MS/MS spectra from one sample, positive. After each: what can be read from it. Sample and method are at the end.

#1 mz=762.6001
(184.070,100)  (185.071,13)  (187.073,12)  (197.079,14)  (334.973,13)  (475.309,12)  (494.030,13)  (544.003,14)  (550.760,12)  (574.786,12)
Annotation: Best ion formula, uncertain: C42H85NO8P+. RT 420 s.

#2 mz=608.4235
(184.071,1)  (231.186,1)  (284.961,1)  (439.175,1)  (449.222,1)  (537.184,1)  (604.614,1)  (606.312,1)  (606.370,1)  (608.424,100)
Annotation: Best ion formula, uncertain: C36H60NNaO3P+. Another ion of the same compound would help confirm this. RT 705 s.

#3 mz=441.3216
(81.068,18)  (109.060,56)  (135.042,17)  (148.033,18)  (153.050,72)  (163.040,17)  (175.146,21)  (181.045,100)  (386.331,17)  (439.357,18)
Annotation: Best ion formula, uncertain: C25H45O6+. Much of the strong signal is not assigned to this ion. RT 568 s.

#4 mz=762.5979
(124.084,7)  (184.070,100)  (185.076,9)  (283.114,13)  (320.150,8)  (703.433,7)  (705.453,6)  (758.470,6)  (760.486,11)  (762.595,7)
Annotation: The ion is C42H85NO8P+. RT 605 s.

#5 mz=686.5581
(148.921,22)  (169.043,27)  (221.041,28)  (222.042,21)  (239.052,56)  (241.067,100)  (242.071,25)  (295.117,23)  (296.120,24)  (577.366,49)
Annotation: Best ion formula, uncertain: C39H76NO8+. RT 747 s.

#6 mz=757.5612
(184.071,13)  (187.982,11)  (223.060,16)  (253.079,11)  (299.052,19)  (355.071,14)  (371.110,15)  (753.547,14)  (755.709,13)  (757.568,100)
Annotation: Best ion formula, uncertain: C42H79NO8P+. What was isolated is the M+1 isotope of that ion. RT 709 s.

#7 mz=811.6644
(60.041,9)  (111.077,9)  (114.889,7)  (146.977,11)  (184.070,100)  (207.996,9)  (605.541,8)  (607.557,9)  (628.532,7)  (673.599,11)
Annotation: Best ion formula, uncertain: C47H92N2O6P+. RT 489 s.

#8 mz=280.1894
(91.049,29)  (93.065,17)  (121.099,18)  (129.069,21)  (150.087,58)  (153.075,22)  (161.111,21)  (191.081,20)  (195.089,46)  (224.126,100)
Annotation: Best ion formula, uncertain: C16H26NO3+. Much of the strong signal is not assigned to this ion. RT 407 s.

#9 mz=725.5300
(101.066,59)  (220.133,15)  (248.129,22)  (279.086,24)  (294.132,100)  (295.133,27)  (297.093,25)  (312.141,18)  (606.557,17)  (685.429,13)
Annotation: Best ion formula, uncertain: C43H74NaO7+. Another ion of the same compound would help confirm this. Much of the strong signal is not assigned to this ion. RT 666 s.

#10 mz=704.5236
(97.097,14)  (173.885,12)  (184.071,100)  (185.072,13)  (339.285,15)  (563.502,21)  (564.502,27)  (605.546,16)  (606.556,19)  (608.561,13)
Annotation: Best ion formula, uncertain: C38H75NO8P+. Likely class: Glycerophospholipids. RT 507 s.
Peak assignments: 563.502 C36H67O4+ loss of C2H8NO4P; 608.561 C38H74NO4+ loss of HO4P

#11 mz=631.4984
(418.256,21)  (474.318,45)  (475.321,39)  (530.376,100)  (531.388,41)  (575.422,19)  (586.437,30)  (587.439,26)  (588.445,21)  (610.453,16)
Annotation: Best ion formula, uncertain: C39H67O6+. This scan alone may not settle the call. Much of the strong signal is not assigned to this ion. RT 706 s.

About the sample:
MS platform: maXis
Study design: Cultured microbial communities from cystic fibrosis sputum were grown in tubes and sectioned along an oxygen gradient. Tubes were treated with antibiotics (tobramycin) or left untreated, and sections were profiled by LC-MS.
Run type: blank
Dataset: 3D WinCF Tubes
